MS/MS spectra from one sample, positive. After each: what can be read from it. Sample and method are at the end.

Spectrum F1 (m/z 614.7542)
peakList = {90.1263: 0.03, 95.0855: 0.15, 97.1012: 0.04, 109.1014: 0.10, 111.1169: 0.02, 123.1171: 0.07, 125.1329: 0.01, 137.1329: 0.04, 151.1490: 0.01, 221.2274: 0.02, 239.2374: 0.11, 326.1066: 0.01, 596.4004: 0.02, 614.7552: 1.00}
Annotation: Fragments with one fitting formula: 151.1490 C11H19+, 137.1329 C10H17+, 125.1329 C9H17+, 123.1171 C9H15+, 111.1169 C8H15+, 109.1014 C8H13+, 97.1012 C7H13+, 95.0855 C7H11+. Elutes at 1436 s.

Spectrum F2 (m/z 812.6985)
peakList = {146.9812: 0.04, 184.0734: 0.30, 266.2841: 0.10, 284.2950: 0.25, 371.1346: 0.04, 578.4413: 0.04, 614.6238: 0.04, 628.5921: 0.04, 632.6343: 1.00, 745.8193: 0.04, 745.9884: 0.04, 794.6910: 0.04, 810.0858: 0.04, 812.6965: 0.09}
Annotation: A weak lead: HexCer 42:1;O2, C48H93NO8, [M+H]+. Elutes at 1419 s.
Peak formulas, by exact mass: 812.6965 C48H94NO8+ precursor; 632.6343 C42H82NO2+; 284.2950 C18H38NO+; 266.2841 C18H36N+; 184.0734 C9H12O4+•

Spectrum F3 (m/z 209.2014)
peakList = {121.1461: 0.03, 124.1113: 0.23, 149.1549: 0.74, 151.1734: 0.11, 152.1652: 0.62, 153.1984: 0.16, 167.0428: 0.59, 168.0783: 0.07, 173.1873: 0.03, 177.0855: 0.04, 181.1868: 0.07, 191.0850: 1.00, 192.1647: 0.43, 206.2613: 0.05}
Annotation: Ion formula C13H25N2+; adduct and structure open. A better scan would help confirm this. Elutes at 1392 s.

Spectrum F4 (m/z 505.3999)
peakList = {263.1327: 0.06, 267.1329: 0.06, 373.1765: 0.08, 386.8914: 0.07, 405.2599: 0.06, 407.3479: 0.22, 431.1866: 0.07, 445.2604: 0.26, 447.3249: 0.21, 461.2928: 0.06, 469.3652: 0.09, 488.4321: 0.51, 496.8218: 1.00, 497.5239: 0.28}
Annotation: Ion formula probably C30H53N2O4+. A better scan would help confirm this. Much of the strong signal is not assigned to this ion. Elutes at 1388 s.

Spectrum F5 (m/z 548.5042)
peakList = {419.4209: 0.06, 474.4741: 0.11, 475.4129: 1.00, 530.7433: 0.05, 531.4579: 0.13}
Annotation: Ion formula C35H66NO3+; adduct and structure open. A better scan would help confirm this. Elutes at 1391 s.

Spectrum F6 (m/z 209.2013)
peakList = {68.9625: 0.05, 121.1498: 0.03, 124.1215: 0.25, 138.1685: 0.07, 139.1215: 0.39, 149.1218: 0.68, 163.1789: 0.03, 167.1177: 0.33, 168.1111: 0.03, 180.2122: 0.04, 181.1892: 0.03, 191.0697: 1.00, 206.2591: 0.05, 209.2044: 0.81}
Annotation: Ion formula C13H25N2+; adduct and structure open. A better scan would help confirm this. Elutes at 1427 s.

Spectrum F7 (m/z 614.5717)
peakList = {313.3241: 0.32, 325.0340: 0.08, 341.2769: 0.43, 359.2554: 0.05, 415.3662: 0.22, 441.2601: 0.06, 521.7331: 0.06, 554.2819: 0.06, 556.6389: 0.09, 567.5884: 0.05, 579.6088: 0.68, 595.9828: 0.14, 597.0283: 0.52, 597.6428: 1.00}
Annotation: Ion formula probably C37H76NO5+. A better scan would help confirm this. Elutes at 1444 s.

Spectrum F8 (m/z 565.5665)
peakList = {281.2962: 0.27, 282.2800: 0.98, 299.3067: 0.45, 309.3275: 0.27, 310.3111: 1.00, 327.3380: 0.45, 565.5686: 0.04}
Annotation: Likely N-[2-(hexadecanoylamino)ethyl]octadecanamide, CCCCCCCCCCCCCCCCCC(=O)NCCNC(=O)CCCCCCCCCCCCCCC or a close isomer (C36H72N2O2, [M+H]+). Likely class: Fatty Acyls. Elutes at 1361 s.
Ranked candidates for C36H72N2O2 [M+H]+: N-[2-(hexadecanoylamino)ethyl]octadecanamide, CCCCCCCCCCCCCCCCCC(=O)NCCNC(=O)CCCCCCCCCCCCCCC (73%); none of these (27%)
Peak formulas, by exact mass: 565.5686 C36H73N2O2+ precursor; 327.3380 C20H43N2O+; 310.3111 C20H40NO+; 309.3275 C20H41N2+; 299.3067 C18H39N2O+; 282.2800 C18H36NO+; 281.2962 C18H37N2+

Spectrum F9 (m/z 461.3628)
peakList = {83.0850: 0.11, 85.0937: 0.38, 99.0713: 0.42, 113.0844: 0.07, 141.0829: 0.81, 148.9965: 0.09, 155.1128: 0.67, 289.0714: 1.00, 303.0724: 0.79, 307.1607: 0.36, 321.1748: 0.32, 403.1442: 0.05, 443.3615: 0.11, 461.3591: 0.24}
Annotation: Ion formula probably C29H49O4+. A better scan would help confirm this. Much of the strong signal is not assigned to this ion. Elutes at 1440 s.

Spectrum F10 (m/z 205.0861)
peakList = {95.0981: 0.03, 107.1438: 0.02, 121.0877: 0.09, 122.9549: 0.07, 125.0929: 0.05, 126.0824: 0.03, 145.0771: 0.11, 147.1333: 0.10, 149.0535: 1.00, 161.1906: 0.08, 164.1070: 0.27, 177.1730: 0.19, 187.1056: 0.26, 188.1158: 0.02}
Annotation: Ion formula probably C12H13O3+. A better scan would help confirm this. Much of the strong signal is not assigned to this ion. Elutes at 1365 s.

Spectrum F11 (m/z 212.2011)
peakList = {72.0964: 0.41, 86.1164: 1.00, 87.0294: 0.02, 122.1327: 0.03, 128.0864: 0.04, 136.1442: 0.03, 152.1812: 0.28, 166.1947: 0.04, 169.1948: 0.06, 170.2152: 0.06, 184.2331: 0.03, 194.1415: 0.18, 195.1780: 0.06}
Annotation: Ion formula probably C13H26NO+. A better scan would help confirm this. Much of the strong signal is not assigned to this ion. Elutes at 1377 s.

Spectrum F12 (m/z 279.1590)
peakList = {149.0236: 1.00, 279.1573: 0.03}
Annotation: C16H23O4+; most likely C16H22O4 as [M+H]+. No structure assigned. Elutes at 1406 s.
Ranked candidates for C16H22O4 [M+H]+: Diisobutyl phthalate, CC(C)COC(=O)c1ccccc1C(=O)OCC(C)C (30%); Dibutyl phthalate, CCCCOC(=O)c1ccccc1C(=O)OCCCC (6%); Octyl hydrogen phthalate, CCCCCCCCOC(=O)c1ccccc1C(=O)O (6%); none of these (58%)
Peak formulas, by exact mass: 279.1573 C16H23O4+ precursor; 149.0236 C8H5O3+

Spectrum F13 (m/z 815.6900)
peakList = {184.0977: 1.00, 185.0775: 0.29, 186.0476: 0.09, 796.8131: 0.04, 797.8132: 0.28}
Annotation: A weak lead: SM 42:2;O2, C47H93N2O6P, [M+H]+. What was isolated is the M+2 isotope of that ion. Elutes at 1382 s.

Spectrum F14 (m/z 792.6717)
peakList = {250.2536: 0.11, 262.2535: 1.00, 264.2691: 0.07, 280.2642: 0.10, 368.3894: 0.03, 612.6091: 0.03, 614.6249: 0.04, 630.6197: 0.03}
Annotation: A weak lead: HexCer 42:2;O2, C48H91NO8, [M+H-H2O]+. Elutes at 1412 s.
Peak formulas, by exact mass: 614.6249 C42H80NO+; 280.2642 C18H34NO+; 264.2691 C18H34N+; 262.2535 C18H32N+; 250.2536 C17H32N+

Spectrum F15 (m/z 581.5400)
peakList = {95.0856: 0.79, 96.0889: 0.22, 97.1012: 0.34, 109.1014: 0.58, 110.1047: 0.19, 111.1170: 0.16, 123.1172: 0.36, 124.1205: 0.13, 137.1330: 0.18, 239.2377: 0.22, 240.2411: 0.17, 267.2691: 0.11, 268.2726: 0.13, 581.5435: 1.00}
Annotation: Fragments with one fitting formula: 137.1330 C10H17+, 123.1172 C9H15+, 111.1170 C8H15+, 109.1014 C8H13+, 97.1012 C7H13+, 95.0856 C7H11+. Elutes at 1442 s.

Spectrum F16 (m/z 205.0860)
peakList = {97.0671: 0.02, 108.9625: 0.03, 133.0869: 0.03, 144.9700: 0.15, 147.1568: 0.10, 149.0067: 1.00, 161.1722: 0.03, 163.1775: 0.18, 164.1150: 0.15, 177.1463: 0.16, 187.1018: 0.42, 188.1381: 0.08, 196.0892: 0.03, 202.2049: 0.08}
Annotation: Ion formula C12H13O3+; adduct and structure open. A better scan would help confirm this. Much of the strong signal is not assigned to this ion. Elutes at 1415 s.

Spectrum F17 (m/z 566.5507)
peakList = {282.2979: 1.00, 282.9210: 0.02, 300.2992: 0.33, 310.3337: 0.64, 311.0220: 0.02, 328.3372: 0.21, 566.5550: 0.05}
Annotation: Ion formula probably C36H72NO3+. A better scan would help confirm this. Much of the strong signal is not assigned to this ion. Elutes at 1407 s.

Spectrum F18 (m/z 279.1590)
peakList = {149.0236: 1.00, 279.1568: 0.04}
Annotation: Tentatively Dibutyl phthalate, CCCCOC(=O)c1ccccc1C(=O)OCCCC or a related isomer (C16H22O4, [M+H]+). Elutes at 1437 s.
Ranked candidates for C16H22O4 [M+H]+: Dibutyl phthalate, CCCCOC(=O)c1ccccc1C(=O)OCCCC (52%); Diisobutyl phthalate, CC(C)COC(=O)c1ccccc1C(=O)OCC(C)C (6%); Octyl hydrogen phthalate, CCCCCCCCOC(=O)c1ccccc1C(=O)O (5%); none of these (37%)
Peak formulas, by exact mass: 279.1568 C16H23O4+ precursor; 149.0236 C8H5O3+

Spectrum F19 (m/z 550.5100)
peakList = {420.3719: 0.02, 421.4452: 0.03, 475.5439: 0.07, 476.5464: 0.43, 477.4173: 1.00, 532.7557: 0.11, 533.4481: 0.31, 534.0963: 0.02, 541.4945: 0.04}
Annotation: Ion formula probably C35H66NO3+. What was isolated is the M+2 isotope of that ion. Elutes at 1397 s.

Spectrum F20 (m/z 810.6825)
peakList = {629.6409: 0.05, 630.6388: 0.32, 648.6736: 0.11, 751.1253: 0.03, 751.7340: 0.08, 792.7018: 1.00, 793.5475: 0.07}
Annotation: Ion formula probably C48H92NO8+. Much of the strong signal is not assigned to this ion. Elutes at 1399 s.

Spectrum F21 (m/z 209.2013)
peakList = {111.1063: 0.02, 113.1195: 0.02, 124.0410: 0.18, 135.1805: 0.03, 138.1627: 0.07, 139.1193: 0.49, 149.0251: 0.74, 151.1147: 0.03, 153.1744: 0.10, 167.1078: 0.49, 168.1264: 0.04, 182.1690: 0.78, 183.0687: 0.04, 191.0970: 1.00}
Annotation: Ion formula C13H25N2+; adduct and structure open. A better scan would help confirm this. Much of the strong signal is not assigned to this ion. Elutes at 1450 s.

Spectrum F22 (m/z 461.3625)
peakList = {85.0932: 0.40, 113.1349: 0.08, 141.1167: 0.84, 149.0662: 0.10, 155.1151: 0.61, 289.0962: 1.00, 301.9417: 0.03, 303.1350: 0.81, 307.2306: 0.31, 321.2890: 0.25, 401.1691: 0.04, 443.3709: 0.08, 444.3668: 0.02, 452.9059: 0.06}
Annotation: Ion formula C29H49O4+; adduct and structure open. A better scan would help confirm this. Much of the strong signal is not assigned to this ion. Elutes at 1381 s.

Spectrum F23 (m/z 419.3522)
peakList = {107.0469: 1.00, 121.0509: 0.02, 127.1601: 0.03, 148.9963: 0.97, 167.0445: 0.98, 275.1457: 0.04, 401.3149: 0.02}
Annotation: Ion formula probably C27H47O3+. A better scan would help confirm this. Much of the strong signal is not assigned to this ion. Elutes at 1394 s.

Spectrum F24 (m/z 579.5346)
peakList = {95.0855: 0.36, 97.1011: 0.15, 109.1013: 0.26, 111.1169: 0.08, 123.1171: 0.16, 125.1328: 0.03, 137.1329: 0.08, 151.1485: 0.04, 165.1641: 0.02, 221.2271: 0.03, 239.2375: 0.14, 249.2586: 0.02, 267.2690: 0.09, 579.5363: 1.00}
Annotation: Ion formula probably C37H71O4+. Elutes at 1441 s.
Peak formulas, by exact mass: 579.5363 C37H71O4+ precursor; 267.2690 C18H35O+; 249.2586 C18H33+; 239.2375 C16H31O+; 221.2271 C16H29+; 165.1641 C12H21+; 151.1485 C11H19+; 137.1329 C10H17+; 125.1328 C9H17+; 123.1171 C9H15+; 111.1169 C8H15+; 109.1013 C8H13+; 97.1011 C7H13+; 95.0855 C7H11+

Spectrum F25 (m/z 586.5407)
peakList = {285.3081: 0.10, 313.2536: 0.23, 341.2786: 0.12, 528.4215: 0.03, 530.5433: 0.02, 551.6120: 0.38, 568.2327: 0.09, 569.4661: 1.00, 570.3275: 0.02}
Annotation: Ion formula C35H72NO5+; adduct and structure open. A better scan would help confirm this. Much of the strong signal is not assigned to this ion. Elutes at 1389 s.

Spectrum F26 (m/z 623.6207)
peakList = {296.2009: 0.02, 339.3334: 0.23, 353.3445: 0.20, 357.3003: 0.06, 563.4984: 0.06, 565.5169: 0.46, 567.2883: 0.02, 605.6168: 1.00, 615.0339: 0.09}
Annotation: Likely inorganic or metal-containing ion. A better scan would help confirm this. Elutes at 1364 s.

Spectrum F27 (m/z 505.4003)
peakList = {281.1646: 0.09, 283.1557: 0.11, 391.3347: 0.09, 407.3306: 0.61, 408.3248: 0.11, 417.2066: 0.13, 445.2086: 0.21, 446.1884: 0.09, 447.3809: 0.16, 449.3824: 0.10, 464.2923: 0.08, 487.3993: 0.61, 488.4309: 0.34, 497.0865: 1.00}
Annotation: Ion formula probably C30H53N2O4+. A better scan would help confirm this. Elutes at 1409 s.

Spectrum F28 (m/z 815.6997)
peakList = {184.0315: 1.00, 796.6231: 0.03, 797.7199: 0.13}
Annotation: A weak lead: SM 42:1;O2, C47H95N2O6P, [M+H]+. Elutes at 1405 s.

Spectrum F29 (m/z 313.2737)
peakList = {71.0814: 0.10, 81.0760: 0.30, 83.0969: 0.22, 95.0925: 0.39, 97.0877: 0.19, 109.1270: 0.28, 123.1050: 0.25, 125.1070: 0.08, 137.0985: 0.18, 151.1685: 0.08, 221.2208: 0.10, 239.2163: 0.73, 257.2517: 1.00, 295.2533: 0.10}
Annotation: Ion formula C19H37O3+; adduct and structure open. A better scan would help confirm this. Elutes at 1445 s.

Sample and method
Mass spectrometer: LTQ Velos ETD
Study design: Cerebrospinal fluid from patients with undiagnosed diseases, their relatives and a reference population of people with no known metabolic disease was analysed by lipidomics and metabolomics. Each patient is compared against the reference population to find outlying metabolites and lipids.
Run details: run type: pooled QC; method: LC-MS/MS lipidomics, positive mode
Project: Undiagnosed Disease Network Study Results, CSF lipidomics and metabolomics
